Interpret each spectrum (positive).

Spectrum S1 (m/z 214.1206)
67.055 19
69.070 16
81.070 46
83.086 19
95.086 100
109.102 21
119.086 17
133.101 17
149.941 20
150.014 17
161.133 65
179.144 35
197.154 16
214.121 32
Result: [M+Na]+ of C12H17NO, probably DEET, CCN(CC)C(=O)c1cccc(C)c1. Another ion of the same compound would help confirm this. Eluted at 350 s.
Peak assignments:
  m/z 67.055 C5H7+
  m/z 69.070 C5H9+
  m/z 81.070 C6H9+
  m/z 83.086 C6H11+
  m/z 95.086 C7H11+
  m/z 109.102 C8H13+
  m/z 119.086 C9H11+
  m/z 133.101 C10H13+
  m/z 161.133 C12H17+
  m/z 214.121 precursor

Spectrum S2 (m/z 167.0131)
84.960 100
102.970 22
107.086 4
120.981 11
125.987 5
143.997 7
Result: Likely inorganic or metal-containing ion. Eluted at 393 s.

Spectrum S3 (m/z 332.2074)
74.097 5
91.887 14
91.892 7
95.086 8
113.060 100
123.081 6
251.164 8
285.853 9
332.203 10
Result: Tentative composition C16H30NO6+. This scan alone may not settle the call. Eluted at 396 s.
Peak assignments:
  m/z 74.097 C4H12N+
  m/z 95.086 C7H11+
  m/z 113.060 C6H9O2+
  m/z 123.081 C8H11O+
  m/z 251.164 C15H23O3+

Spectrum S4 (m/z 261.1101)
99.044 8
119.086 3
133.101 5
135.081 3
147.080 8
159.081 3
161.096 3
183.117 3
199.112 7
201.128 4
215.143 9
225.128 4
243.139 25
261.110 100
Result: Ion formula C13H18NaO4+; adduct and structure open. Another ion of the same compound would help confirm this. Eluted at 353 s.

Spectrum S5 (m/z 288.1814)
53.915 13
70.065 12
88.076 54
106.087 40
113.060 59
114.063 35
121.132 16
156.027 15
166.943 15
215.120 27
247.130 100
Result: Tentative composition C14H26NO5+. This spectrum alone may not be enough to confirm it. Eluted at 386 s.

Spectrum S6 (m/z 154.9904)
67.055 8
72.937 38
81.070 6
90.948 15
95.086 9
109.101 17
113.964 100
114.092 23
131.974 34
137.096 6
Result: Likely iron adduct ion: FeC4H7N2O+. Eluted at 350 s.

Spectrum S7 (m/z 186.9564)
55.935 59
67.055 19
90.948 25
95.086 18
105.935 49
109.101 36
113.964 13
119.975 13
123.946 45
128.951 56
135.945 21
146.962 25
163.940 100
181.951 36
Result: Likely inorganic or metal-containing ion. Eluted at 355 s.

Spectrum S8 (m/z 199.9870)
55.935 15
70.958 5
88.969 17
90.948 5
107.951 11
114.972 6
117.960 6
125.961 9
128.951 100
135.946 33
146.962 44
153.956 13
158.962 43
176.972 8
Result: Likely inorganic or metal-containing ion. Eluted at 319 s.

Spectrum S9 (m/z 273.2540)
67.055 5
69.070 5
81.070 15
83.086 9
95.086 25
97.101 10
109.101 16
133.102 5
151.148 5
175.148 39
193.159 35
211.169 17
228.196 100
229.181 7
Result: Mass differences fit C2H7N to 228.196. Small ions: 151.148 C11H19+, 109.101 C8H13+, 97.101 C7H13+, 95.086 C7H11+, 83.086 C6H11+, 81.070 C6H9+, 69.070 C5H9+, 67.055 C5H7+. Tentative formulas, best first: C15H33N2O2+, score 0.22. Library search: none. Eluted at 389 s.

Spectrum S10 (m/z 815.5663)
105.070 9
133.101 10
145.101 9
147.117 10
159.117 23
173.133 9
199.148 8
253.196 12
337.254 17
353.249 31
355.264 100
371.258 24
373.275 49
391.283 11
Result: Small ions: 173.133 C13H17+, 159.117 C12H15+, 147.117 C11H15+, 145.101 C11H13+, 133.101 C10H13+, 105.070 C8H9+. No formula scored well. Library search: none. Eluted at 399 s.

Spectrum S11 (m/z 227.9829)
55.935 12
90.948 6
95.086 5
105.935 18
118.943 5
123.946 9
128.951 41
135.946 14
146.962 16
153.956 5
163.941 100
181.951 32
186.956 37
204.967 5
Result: Likely inorganic or metal-containing ion. Eluted at 350 s.

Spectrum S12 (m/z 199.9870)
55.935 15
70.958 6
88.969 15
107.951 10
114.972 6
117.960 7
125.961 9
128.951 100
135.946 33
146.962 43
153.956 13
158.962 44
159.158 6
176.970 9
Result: Likely inorganic or metal-containing ion. Eluted at 363 s.

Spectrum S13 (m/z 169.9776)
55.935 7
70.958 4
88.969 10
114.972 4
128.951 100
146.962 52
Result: Likely inorganic or metal-containing ion. Eluted at 381 s.

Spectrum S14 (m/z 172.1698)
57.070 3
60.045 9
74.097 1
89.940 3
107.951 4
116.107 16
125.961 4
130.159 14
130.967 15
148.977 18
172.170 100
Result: Ion formula C10H22NO+; adduct and structure open. Eluted at 374 s.

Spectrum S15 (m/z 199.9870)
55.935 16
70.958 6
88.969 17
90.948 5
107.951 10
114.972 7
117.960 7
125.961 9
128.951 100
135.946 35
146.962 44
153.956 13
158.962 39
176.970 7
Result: Likely inorganic or metal-containing ion. Eluted at 340 s.

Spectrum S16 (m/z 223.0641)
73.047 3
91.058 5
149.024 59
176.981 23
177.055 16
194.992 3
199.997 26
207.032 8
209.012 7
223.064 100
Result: Likely inorganic or metal-containing ion. This scan alone may not settle the call. Eluted at 378 s.

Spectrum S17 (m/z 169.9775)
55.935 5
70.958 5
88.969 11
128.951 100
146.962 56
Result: Likely inorganic or metal-containing ion. Eluted at 331 s.

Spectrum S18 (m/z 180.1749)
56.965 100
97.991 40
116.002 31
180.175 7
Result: Ion formula C12H22N+; adduct and structure open. Possibly formed in the source. Much of the strong signal is not assigned to this ion. Eluted at 358 s.

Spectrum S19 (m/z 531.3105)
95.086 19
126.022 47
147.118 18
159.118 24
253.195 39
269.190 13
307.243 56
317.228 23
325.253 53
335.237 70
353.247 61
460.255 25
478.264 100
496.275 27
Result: [M+NH4]+ of C26H43NO7S; best candidate, uncertain: CC(C=CC(=O)NCCS(=O)(=O)O)C1CCC2C3C(O)C(O)C4CC(O)CCC4(C)C3CCC12C. Likely class: Steroids and steroid derivatives. Eluted at 373 s.
Structure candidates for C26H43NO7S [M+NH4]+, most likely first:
  CC(C=CC(=O)NCCS(=O)(=O)O)C1CCC2C3C(O)C(O)C4CC(O)CCC4(C)C3CCC12C: 0.59
  something else: 0.41
Peak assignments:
  m/z 95.086 C7H11+
  m/z 126.022 C2H8NO3S+
  m/z 147.118 C11H15+
  m/z 159.118 C12H15+
  m/z 253.195 C19H25+
  m/z 269.190 C19H25O+
  m/z 307.243 C23H31+
  m/z 325.253 C23H33O+
  m/z 478.264 C26H40NO5S+

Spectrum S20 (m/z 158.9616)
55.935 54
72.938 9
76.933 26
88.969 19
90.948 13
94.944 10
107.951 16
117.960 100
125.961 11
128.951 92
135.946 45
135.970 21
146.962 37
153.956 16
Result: Likely inorganic or metal-containing ion. Eluted at 376 s.

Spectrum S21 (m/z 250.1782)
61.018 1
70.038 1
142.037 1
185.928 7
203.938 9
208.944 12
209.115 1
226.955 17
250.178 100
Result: Likely inorganic or metal-containing ion. Eluted at 396 s.

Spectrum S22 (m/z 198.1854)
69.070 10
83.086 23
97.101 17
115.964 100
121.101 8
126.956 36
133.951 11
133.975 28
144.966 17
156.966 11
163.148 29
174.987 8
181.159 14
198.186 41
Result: Tentative composition C12H24NO+. Much of the strong signal is not assigned to this ion. Eluted at 359 s.

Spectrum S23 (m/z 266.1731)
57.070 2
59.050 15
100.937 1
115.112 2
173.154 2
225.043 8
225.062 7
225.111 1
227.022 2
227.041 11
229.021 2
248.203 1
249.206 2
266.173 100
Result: Ion formula C13H25NNaO3+; adduct and structure open. Another ion of the same compound would help confirm this. Eluted at 363 s.

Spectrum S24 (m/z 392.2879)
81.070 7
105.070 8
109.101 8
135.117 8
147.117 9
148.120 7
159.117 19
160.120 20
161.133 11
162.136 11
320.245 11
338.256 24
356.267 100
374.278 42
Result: Ion formula C24H39O4+; adduct and structure open. What was isolated is the M+1 isotope of that ion. Eluted at 393 s.

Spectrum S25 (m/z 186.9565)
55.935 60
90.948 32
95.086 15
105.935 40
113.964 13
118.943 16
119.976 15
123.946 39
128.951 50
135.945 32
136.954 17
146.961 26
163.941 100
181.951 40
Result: Likely inorganic or metal-containing ion. Eluted at 393 s.

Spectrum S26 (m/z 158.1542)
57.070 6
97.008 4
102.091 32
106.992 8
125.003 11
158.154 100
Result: C9H20NO+; most likely C9H19NO as [M+H]+. No structure assigned. Eluted at 332 s.
Peak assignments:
  m/z 57.070 C4H9+
  m/z 102.091 C5H12NO+
  m/z 158.154 precursor

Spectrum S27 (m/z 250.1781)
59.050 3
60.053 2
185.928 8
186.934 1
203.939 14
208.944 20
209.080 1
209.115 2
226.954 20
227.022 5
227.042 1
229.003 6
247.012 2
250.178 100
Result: Ion formula C13H25NNaO2+; adduct and structure open. Another ion of the same compound would help confirm this. Eluted at 368 s.

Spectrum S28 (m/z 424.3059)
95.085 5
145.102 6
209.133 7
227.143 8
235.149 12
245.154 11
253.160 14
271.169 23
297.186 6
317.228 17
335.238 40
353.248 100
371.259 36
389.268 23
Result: [M+NH4]+ of C24H38O5; best candidate, uncertain: 7-Ketodeoxycholic acid, CC(CCC(=O)O)C1CCC2C3C(=O)CC4CC(O)CCC4(C)C3CC(O)C12C. Likely class: Steroids and steroid derivatives. Eluted at 389 s.
Structure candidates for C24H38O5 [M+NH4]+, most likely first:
  7-Ketodeoxycholic acid, CC(CCC(=O)O)C1CCC2C3C(=O)CC4CC(O)CCC4(C)C3CC(O)C12C: 0.66
  something else: 0.34
Peak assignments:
  m/z 95.085 C7H11+
  m/z 145.102 C11H13+
  m/z 209.133 C16H17+
  m/z 227.143 C16H19O+
  m/z 335.238 C24H31O+
  m/z 353.248 C24H33O2+
  m/z 371.259 C24H35O3+
  m/z 389.268 C24H37O4+

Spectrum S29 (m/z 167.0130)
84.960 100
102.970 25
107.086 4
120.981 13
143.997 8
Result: Likely inorganic or metal-containing ion. Eluted at 343 s.

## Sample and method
Organism or sample type: Mus musculus
MS platform: Q Exactive
Study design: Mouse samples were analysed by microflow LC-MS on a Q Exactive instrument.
Preparation in this study: Microflow LC on a Q Exactive.
Sample: method: microflow LC, Q Exactive
Dataset: 07192021 samples QE data
MassIVE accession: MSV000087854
